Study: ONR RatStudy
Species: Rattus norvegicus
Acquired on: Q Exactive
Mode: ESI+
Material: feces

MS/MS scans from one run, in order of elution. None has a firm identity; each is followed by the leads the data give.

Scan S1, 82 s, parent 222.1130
LARGE, over 50%: [176.0706 [C10H10NO2+ (loss of C2H6O)]; 222.1127 [precursor]]
MEDIUM, 15 to 50%: [58.0656 [C3H8N+]; 84.0808 [C5H10N+]; 86.0966 [C5H12N+]; 119.0492 [C8H7O+]; 139.1115 [C9H15O+ (loss of C3HNO2)]; 149.0232 [C8H5O3+ (loss of C4H11N)]; 163.0389 [C9H7O3+ (loss of C3H9N)]; 163.0748 [C10H11O2+ (loss of C2H5NO)]; 164.0703 [C9H10NO2+ (loss of C3H6O)]; 177.0894; 178.1225 [C11H16NO+ (loss of CO2)]; 194.0560]
Ion C12H16NO3+, likely [M+H]+ of C12H15NO3; structure open. Estimated probability 0.90.

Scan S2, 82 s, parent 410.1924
LARGE, over 50%: [72.0811 [C4H10N+]; 201.1234 [C9H17N2O3+]]
MEDIUM, 15 to 50%: [102.0550 [C4H8NO2+]; 182.0810 [C9H12NO3+]; 229.1183 [C10H17N2O4+]; 293.1129 [C14H17N2O5+]]
SMALL, up to 15%: [70.0655 [C4H8N+]; 84.0446 [C4H6NO+]; 84.0810 [C5H10N+]; 86.0964 [C5H12N+]; 136.0761 [C8H10NO+]; 183.1127 [C9H15N2O2+]; 202.1261; 247.1077 [C13H15N2O3+]]
Tentatively Glu-Val-Tyr, CC(C)C(NC(=O)C(N)CCC(=O)O)C(=O)NC(Cc1ccc(O)cc1)C(=O)O or a related isomer (C19H27N3O7, [M+H]+). Estimated probability 0.52.
Chance of each structure for C19H27N3O7 [M+H]+: 15% Val-Glu-Tyr, CC(C)C(N)C(=O)NC(CCC(=O)O)C(=O)NC(Cc1ccc(O)cc1)C(=O)O | 9% Glu-Val-Tyr, CC(C)C(NC(=O)C(N)CCC(=O)O)C(=O)NC(Cc1ccc(O)cc1)C(=O)O | 76% other

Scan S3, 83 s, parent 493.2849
LARGE, over 50%: [493.2821 [precursor]]
MEDIUM, 15 to 50%: [72.0809 [C4H10N+]; 84.0809 [C5H10N+]; 112.1119 [C7H14N+]; 129.1385 [C7H17N2+]; 155.1178 [C8H15N2O+]; 464.2544 [C27H34N3O4+ (loss of CH3N)]]
SMALL, up to 15%: [70.0655 [C4H8N+]; 98.0962 [C6H12N+]; 140.0685 [C5H8N4O+•]; 198.1597 [C10H20N3O+]; 212.1762 [C11H22N3O+]; 229.2029 [C11H25N4O+]; 265.0857 [C17H13O3+]]
Tentatively O=C1CC2NCCCNCCCCN(CCCN1)C(=O)C1c3c(cccc32)OC1c1ccc(O)cc1 or a related isomer (C28H36N4O4, [M+H]+). Estimated probability 0.51.
Chance of each structure for C28H36N4O4 [M+H]+: 30% O=C1C2c3cc(ccc3OC2c2ccc(O)cc2)C2CC(O)=NCCCN1CCCCNCCCN2 | 18% O=C1CC2NCCCNCCCCN(CCCN1)C(=O)C1c3c(cccc32)OC1c1ccc(O)cc1 | 8% O=C1CC2NCCCNCCCCN(CCCN1)C(=O)C=Cc1ccc(O)c(c1)Oc1ccc2cc1 | 44% other

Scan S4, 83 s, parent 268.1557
LARGE, over 50%: [84.0808 [C5H10N+]; 120.0806 [C8H10N+]; 176.1069 [C11H14NO+ (loss of C3H8O3)]; 204.1026 [C12H14NO2+ (loss of C2H8O2)]; 250.1434 [C14H20NO3+ (loss of H2O)]; 268.1530 [precursor]]
MEDIUM, 15 to 50%: [70.0655 [C4H8N+]; 72.0811 [C4H10N+]; 74.0605 [C3H8NO+]; 86.0965 [C5H12N+]; 129.1022; 137.1073; 222.1128 [C12H16NO3+ (loss of C2H6O)]; 232.1323 [C14H18NO2+ (loss of 2 H2O)]]
Best ion formula, uncertain: C14H22NO4+. A better scan would help confirm this. Estimated probability 0.63.

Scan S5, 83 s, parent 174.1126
LARGE, over 50%: [156.1019 [C8H14NO2+ (loss of H2O)]]
MEDIUM, 15 to 50%: [156.1381]
SMALL, up to 15%: [69.0702 [C5H9+]; 85.0648 [C5H9O+ (loss of C3H7NO2)]; 90.0550 [C3H8NO2+ (loss of C5H8O)]; 95.0856 [C7H11+ (loss of CH5NO3)]; 97.0647 [C6H9O+ (loss of C2H7NO2)]; 122.0192; 138.0912 [C8H12NO+ (loss of 2 H2O)]; 146.0599; 150.0142; 157.1056; 157.1416; 174.1127 [precursor]]
Ion C8H16NO3+, likely [M+H]+ of C8H15NO3; structure open. Estimated probability 0.73.

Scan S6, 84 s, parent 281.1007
LARGE, over 50%: [72.0810 [C4H10N+]; 84.0809 [C5H10N+]; 86.0965; 281.0992 [precursor]]
MEDIUM, 15 to 50%: [70.0654 [C4H8N+]; 107.0490; 120.0806; 129.1022; 130.0859; 136.0758; 150.0264]
SMALL, up to 15%: [133.0648; 160.0791; 165.0914]
Best ion formula, uncertain: C10H13N6O4+. The call may need more than this one scan. Estimated probability 0.71.
Chance of each structure for C10H12N6O4 [M+H]+: 46% 3-hydroxy-2-(7H-purin-6-ylcarbamoylamino)butanoic acid, CC(O)C(NC(=O)Nc1ncnc2nc[nH]c12)C(=O)O | 54% other

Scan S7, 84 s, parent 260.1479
LARGE, over 50%: [84.0809 [C5H10N+]; 86.0965 [C5H12N+]; 129.1022]
MEDIUM, 15 to 50%: [70.0654 [C4H8N+]; 72.0810 [C4H10N+]; 111.0438 [C6H7O2+]; 120.0654 [C4H10NO3+]; 120.0805 [C8H10N+]; 130.0859 [C6H12NO2+]; 147.1125; 177.0906 [C11H13O2+ (loss of CH9NO3)]; 195.1013 [C11H15O3+ (loss of CH7NO2)]; 223.0970; 224.1285 [C12H18NO3+ (loss of 2 H2O)]]
Best ion formula, uncertain: C12H22NO5+. A better scan would help confirm this. Estimated probability 0.75.

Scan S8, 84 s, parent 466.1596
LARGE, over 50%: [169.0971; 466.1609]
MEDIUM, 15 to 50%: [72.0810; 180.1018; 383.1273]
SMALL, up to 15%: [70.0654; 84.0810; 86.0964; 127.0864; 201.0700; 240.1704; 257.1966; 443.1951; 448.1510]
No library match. Ranked ion formulas (unconfirmed): C24H24N3O7+ (90% of fragment height). Mass differences fit H2O to 448.1510. Small ions: 86.0964 C5H12N+, 84.0810 C5H10N+, 72.0810 C4H10N+, 70.0654 C4H8N+.

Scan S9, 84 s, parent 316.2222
LARGE, over 50%: [86.0965 [C5H12N+]]
MEDIUM, 15 to 50%: [199.1804 [C11H23N2O+]]
SMALL, up to 15%: [70.0655 [C4H8N+]; 72.0810 [C4H10N+]; 84.0809 [C5H10N+]; 87.0997; 116.0705 [C5H10NO2+]; 129.1021 [C6H13N2O+]; 149.0597 [C9H9O2+]; 173.1290 [C8H17N2O2+]; 203.1394 [C9H19N2O3+]; 216.1234 [C10H18NO4+]; 227.1754 [C12H23N2O2+ (loss of C3H7NO2)]; 229.1552 [C11H21N2O3+ (loss of C4H9NO)]]
Ion C15H30N3O4+, likely [M+H]+ of C15H29N3O4; structure open. A better scan would help confirm this. Estimated probability 0.85.

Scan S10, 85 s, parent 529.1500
LARGE, over 50%: [529.1524 [precursor]]
MEDIUM, 15 to 50%: [70.0655 [C4H8N+]]
SMALL, up to 15%: [72.0810 [C4H10N+]; 84.0810 [C5H10N+]; 86.0965 [C5H12N+]; 116.0707 [C5H10NO2+]; 138.0542 [C7H8NO2+]; 140.0672; 191.2198; 192.0451; 217.1178; 432.8116]
Best ion formula, uncertain: C24H29N6O2S3+. A better scan would help confirm this. Estimated probability 0.63.
Chance of each structure for C24H28N6O2S3 [M+H]+: 29% CN1CCN(c2ccc(S(=O)(=O)c3ccc(N4CCN(C)CC4)c(N=C=S)c3)cc2N=C=S)CC1 | 71% other

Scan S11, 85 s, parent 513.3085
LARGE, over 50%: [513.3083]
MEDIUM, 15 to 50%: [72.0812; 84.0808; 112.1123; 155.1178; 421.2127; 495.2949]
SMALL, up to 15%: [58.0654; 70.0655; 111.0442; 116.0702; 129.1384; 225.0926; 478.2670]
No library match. Ranked ion formulas (unconfirmed): C28H41N4O5+ (81% of fragment height). Small ions: 129.1384 C7H17N2+, 116.0702 C5H10NO2+, 112.1123 C7H14N+, 84.0808 C5H10N+, 72.0812 C4H10N+, 70.0655 C4H8N+, 58.0654 C3H8N+.

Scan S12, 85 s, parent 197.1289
LARGE, over 50%: [134.0963 [C9H12N+ (loss of CH5NO2)]; 197.1285 [precursor]]
MEDIUM, 15 to 50%: [83.0605 [C4H7N2+]; 84.0809 [C5H10N+]; 174.9851]
SMALL, up to 15%: [93.0700 [C7H9+]; 113.9636; 120.0808 [C8H10N+ (loss of C2H7NO2)]; 130.0861 [C6H12NO2+ (loss of C4H5N)]; 136.0757 [C8H10NO+ (loss of C2H7NO)]; 137.0596 [C8H9O2+ (loss of C2H8N2)]; 149.9613; 151.0869 [C8H11N2O+ (loss of C2H6O)]; 165.1023 [C9H13N2O+ (loss of CH4O)]]
Tentatively alpha-Amino-1H-pyrrole-1-hexanoic acid, NC(CCCCn1cccc1)C(=O)O (C10H16N2O2, [M+H]+). Class: Carboxylic acids and derivatives. Estimated probability 0.54.
Chance of each structure for C10H16N2O2 [M+H]+: 54% alpha-Amino-1H-pyrrole-1-hexanoic acid, NC(CCCCn1cccc1)C(=O)O | 6% Amyclenomycin, NC1C=CC(CCC(N)C(=O)O)C=C1 | 40% other

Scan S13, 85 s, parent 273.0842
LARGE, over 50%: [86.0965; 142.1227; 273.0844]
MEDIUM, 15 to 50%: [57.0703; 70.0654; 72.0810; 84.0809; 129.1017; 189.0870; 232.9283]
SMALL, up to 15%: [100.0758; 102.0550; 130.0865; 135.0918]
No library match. Formula: undetermined. Small ions: 135.0918 C8H11N2+, 130.0865 C6H12NO2+, 102.0550 C4H8NO2+, 86.0965 C5H12N+, 84.0809 C5H10N+, 72.0810 C4H10N+, 70.0654 C4H8N+, 57.0703 C4H9+.

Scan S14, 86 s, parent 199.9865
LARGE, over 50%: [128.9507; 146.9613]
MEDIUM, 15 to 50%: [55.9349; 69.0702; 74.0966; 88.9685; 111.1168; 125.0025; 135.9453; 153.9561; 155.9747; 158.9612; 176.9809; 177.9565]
Likely inorganic or metal-containing ion. Estimated probability 0.80.

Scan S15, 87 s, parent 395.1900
LARGE, over 50%: [70.0655 [C4H8N+]; 72.0811 [C4H10N+]; 86.0966 [C5H12N+]; 120.0807 [C8H10N+]]
MEDIUM, 15 to 50%: [74.0602 [C3H8NO+]; 84.0446 [C4H6NO+]; 84.0808 [C5H10N+]; 116.0707 [C5H10NO2+]; 129.1020 [C6H13N2O+]; 136.0755 [C8H10NO+]; 203.0805 [C11H11N2O2+]; 219.1486 [C13H19N2O+]; 233.1490 [C10H21N2O4+]; 275.1608 [C12H23N2O5+]]
Best ion formula, uncertain: C18H27N4O6+. A better scan would help confirm this. Estimated probability 0.60.
Chance of each structure for C18H26N4O6 [M+H]+: 17% Val-Asn-Tyr, CC(C)C(N)C(=O)NC(CC(N)=O)C(=O)NC(Cc1ccc(O)cc1)C(=O)O | 83% other

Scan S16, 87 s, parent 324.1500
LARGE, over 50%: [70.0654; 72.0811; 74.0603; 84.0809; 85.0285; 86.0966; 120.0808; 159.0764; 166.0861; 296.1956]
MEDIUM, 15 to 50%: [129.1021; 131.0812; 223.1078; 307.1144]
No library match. Formula: undetermined. Small ions: 159.0764 C6H11N2O3+, 131.0812 C5H11N2O2+, 120.0808 C8H10N+, 86.0966 C5H12N+, 85.0285 C4H5O2+, 84.0809 C5H10N+, 74.0603 C3H8NO+, 72.0811 C4H10N+, 70.0654 C4H8N+.

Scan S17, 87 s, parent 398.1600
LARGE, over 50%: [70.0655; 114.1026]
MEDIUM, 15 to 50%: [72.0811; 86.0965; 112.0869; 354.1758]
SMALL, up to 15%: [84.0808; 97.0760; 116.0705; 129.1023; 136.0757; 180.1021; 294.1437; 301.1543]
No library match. Formula: undetermined. Small ions: 116.0705 C5H10NO2+, 97.0760 C5H9N2+, 86.0965 C5H12N+, 84.0808 C5H10N+, 72.0811 C4H10N+, 70.0655 C4H8N+.

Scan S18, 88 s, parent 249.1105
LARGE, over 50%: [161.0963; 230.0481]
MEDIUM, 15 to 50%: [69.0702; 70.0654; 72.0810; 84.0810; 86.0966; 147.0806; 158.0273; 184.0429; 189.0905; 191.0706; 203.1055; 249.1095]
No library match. Formula: undetermined. Mass differences fit CH2O2 to 203.1055, C2H4O2 to 189.0905. Small ions: 86.0966 C5H12N+, 84.0810 C5H10N+, 72.0810 C4H10N+, 70.0654 C4H8N+, 69.0702 C5H9+.

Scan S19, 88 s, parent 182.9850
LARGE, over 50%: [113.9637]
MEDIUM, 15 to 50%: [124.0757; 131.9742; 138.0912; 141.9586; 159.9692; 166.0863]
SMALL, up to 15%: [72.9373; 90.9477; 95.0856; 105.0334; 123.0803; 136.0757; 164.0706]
Likely inorganic or metal-containing ion. Estimated probability 0.80.

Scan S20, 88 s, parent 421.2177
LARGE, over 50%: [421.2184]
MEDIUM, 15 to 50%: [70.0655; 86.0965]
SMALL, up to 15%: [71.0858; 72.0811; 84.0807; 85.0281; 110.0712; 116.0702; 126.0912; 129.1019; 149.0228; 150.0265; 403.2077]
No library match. Ranked ion formulas (unconfirmed): C18H33N2O9+ (93% of fragment height). The first would be C18H32N2O9 as [M+H]+. Under C18H33N2O9+: peaks explained: 403.2077 C18H31N2O8+, 149.0228 C8H5O3+, 129.1019 C6H13N2O+, 126.0912 C7H12NO+, 116.0702 C5H10NO2+, 86.0965 C5H12N+, 85.0281 C4H5O2+, 84.0807 C5H10N+, 72.0811 C4H10N+, 71.0858 C5H11+, 70.0655 C4H8N+. Mass differences fit H2O to 403.2077.

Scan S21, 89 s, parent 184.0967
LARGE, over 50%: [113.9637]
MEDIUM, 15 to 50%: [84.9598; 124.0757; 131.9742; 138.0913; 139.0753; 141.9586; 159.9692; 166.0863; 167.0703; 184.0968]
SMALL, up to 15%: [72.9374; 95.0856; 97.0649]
Ion C9H14NO3+, likely [M+H]+ of C9H13NO3; structure open.

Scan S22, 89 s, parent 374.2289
LARGE, over 50%: [86.0965 [C5H12N+]]
MEDIUM, 15 to 50%: [84.0809 [C5H10N+]; 129.1021 [C6H13N2O+]; 199.1805 [C11H23N2O+]; 227.1751 [C12H23N2O2+]]
SMALL, up to 15%: [70.0655 [C4H8N+]; 72.0811 [C4H10N+]; 87.0998; 91.0574; 110.0714 [C5H8N3+]; 116.0705 [C5H10NO2+]; 148.0605 [C5H10NO4+]; 200.1838; 261.1432 [C11H21N2O5+]]
Tentatively Ile-Ile-Glu, CCC(C)C(N)C(=O)NC(C(=O)NC(CCC(=O)O)C(=O)O)C(C)CC or a related isomer (C17H31N3O6, [M+H]+). Estimated probability 0.51.
Chance of each structure for C17H31N3O6 [M+H]+: 16% Ile-Ile-Glu, CCC(C)C(N)C(=O)NC(C(=O)NC(CCC(=O)O)C(=O)O)C(C)CC | 10% Leu-Leu-Glu, CC(C)CC(N)C(=O)NC(CC(C)C)C(=O)NC(CCC(=O)O)C(=O)O | 7% Ile-Leu-Glu, CCC(C)C(N)C(=O)NC(CC(C)C)C(=O)NC(CCC(=O)O)C(=O)O | 5% Leu-Ile-Glu, CCC(C)C(NC(=O)C(N)CC(C)C)C(=O)NC(CCC(=O)O)C(=O)O | 62% other

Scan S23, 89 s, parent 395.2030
LARGE, over 50%: [70.0654 [C4H8N+]; 72.0810 [C4H10N+]; 86.0966 [C5H12N+]; 120.0812 [C8H10N+]; 203.0817 [C11H11N2O2+]]
MEDIUM, 15 to 50%: [74.0603 [C3H8NO+]; 84.0809 [C5H10N+]; 116.0704 [C5H10NO2+]; 129.1022 [C6H13N2O+]; 157.0757 [C10H9N2+]; 160.0610 [C6H10NO4+]; 233.1498 [C10H21N2O4+]; 257.1490 [C12H21N2O4+]; 275.1592 [C12H23N2O5+]]
Best ion formula, uncertain: C16H31N2O9+. Estimated probability 0.64.
Chance of each structure for C16H30N2O9 [M+H]+: 9% COC(=O)C(NC(=O)C(N)C(C)OC1OC(CO)C(O)C(O)C1O)C(C)C | 5% CC(C)CC(NC(=O)C(N)C(C)OC1OC(CO)C(O)C(O)C1O)C(=O)O (in silico) | 86% other

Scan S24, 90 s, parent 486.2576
LARGE, over 50%: [70.0655 [C4H8N+]; 187.1078 [C8H15N2O3+]]
MEDIUM, 15 to 50%: [72.0811 [C4H10N+]; 85.0285 [C4H5O2+]; 86.0965 [C5H12N+]; 102.0914 [C5H12NO+]; 143.1178 [C7H15N2O+]; 145.0495 [C6H9O4+]; 178.0723 [C7H8N5O+]]
SMALL, up to 15%: [84.0807 [C5H10N+]; 127.0389 [C6H7O3+]; 129.1020 [C6H13N2O+]; 171.1131 [C8H15N2O2+]; 209.0923 [C10H13N2O3+]]
Ion C21H36N5O8+, likely [M+H]+ of C21H35N5O8; structure open. A better scan would help confirm this. Estimated probability 0.82.

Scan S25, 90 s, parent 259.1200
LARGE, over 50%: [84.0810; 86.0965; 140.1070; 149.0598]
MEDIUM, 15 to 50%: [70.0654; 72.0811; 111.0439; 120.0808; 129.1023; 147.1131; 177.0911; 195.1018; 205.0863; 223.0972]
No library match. Ranked ion formulas (unconfirmed): C11H20N2O3P+ (95% of fragment height). Small ions: 120.0808 C8H10N+, 86.0965 C5H12N+, 84.0810 C5H10N+, 72.0811 C4H10N+, 70.0654 C4H8N+.

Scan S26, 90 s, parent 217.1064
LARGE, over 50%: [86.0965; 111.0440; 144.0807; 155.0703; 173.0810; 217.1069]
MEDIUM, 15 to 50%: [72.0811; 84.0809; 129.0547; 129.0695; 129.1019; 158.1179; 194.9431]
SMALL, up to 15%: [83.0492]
Best ion formula, uncertain: C9H14N4NaO+. A better scan would help confirm this.

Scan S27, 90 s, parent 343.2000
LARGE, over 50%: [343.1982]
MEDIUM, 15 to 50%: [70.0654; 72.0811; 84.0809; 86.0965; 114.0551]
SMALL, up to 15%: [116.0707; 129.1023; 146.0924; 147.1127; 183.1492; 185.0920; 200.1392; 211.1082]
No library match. Formula: undetermined. Small ions: 147.1127 C6H15N2O2+, 116.0707 C5H10NO2+, 114.0551 C5H8NO2+, 86.0965 C5H12N+, 84.0809 C5H10N+, 72.0811 C4H10N+, 70.0654 C4H8N+.

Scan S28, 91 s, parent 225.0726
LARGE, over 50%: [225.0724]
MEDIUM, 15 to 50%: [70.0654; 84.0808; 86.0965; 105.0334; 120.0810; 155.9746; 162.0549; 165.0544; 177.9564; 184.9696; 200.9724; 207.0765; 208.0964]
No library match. Formula: undetermined.

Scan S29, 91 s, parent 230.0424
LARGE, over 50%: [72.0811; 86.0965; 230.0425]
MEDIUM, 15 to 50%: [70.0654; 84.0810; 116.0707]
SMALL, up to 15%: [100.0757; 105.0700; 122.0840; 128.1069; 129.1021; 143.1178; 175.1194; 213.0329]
Composition C10H9NNaO4+; not identified further. This ion alone may not settle the call. Some main peaks are unassigned, so the spectrum may be mixed.
